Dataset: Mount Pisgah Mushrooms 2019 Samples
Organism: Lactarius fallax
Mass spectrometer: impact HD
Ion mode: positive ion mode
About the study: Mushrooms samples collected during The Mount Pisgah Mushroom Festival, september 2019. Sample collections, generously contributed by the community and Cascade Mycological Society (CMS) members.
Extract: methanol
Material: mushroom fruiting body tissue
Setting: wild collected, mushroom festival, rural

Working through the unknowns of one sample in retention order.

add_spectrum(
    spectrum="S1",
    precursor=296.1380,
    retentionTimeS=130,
    ms2={84.050: 372, 85.054: 17, 86.066: 13, 91.025: 176, 92.029: 14, 95.020: 13, 118.039: 32, 119.022: (211, "C4H4N2NaO+"), 120.028: 17, 121.042: 16, 132.077: 18, 133.081: 13, 136.051: (999, "C6H6N3O+"), 137.056: 151}
)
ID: Best ion formula, uncertain: C15H19N3NaO2+. Another ion of the same compound would help confirm this. Confidence 0.58.

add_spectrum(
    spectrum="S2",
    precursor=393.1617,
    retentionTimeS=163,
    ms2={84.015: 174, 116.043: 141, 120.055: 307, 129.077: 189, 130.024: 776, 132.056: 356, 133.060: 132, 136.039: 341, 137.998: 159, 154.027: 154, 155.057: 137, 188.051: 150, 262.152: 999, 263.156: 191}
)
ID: Fragments with one fitting formula: 132.056 C7H6N3+, 120.055 C6H6N3+. No confident formula. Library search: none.

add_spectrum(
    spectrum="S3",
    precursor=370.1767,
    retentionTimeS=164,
    ms2={70.033: 180, 86.067: 283, 102.027: 209, 110.044: (131, "C2H8NO4+"), 112.086: 630, 113.089: 78, 120.053: 136, 129.075: 100, 130.098: (161, "C5H12N3O+"), 158.094: 999, 170.040: 99, 171.090: 66, 187.051: 78, 199.091: 81}
)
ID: Best ion formula, uncertain: C20H24N3O4+. Confidence 0.80.

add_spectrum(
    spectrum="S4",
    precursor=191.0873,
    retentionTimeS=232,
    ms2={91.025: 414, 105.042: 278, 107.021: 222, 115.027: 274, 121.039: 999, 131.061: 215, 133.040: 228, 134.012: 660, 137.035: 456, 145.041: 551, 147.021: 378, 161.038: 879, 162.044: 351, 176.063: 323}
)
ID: No confident formula. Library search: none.

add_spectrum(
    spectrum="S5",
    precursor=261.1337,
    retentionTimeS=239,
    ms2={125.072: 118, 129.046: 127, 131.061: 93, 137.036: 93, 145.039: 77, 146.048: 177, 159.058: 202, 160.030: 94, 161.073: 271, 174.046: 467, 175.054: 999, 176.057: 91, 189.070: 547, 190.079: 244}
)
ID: Fragments with one fitting formula: 125.072 C6H9N2O+. No confident formula. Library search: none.

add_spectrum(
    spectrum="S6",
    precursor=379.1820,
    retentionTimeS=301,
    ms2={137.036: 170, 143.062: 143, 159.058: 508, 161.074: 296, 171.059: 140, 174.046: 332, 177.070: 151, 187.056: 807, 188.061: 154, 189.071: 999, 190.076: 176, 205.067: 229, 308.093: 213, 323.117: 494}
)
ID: Neutral losses: C4H8 to 323.117. No confident formula. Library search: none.

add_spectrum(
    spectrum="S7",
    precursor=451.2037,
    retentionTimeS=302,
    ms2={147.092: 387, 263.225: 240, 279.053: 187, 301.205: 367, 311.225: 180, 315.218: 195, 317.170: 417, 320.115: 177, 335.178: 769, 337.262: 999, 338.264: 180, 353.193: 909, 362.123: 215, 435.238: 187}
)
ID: Fragments with one fitting formula: 147.092 C9H11N2+. No confident formula. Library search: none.

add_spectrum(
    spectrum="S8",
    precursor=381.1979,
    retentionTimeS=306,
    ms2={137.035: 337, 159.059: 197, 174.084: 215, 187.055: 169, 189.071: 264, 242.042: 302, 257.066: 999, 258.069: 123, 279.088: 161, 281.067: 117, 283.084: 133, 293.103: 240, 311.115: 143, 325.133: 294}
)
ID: Neutral losses: C4H8 to 325.133. No confident formula. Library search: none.

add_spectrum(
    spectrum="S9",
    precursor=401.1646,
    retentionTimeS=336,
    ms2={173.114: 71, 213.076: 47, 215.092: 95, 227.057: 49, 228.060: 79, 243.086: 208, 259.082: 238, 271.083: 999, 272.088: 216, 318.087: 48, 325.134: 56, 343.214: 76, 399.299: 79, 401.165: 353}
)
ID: Tentative formulas, best first: C20H25N4O3S+ 0.35. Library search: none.

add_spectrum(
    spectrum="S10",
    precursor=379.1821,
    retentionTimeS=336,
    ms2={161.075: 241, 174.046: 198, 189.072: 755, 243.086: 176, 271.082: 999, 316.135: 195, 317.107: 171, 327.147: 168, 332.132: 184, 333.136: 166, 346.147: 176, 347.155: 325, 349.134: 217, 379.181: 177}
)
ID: Neutral losses: CH4O to 347.155. No confident formula. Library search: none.

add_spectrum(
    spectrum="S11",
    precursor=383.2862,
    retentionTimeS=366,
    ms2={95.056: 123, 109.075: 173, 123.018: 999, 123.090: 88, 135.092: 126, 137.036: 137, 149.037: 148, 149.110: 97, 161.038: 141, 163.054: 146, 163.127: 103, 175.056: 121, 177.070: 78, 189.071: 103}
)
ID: Fragments with one fitting formula: 135.092 C8H11N2+, 123.018 C5H3N2O2+. No confident formula. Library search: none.
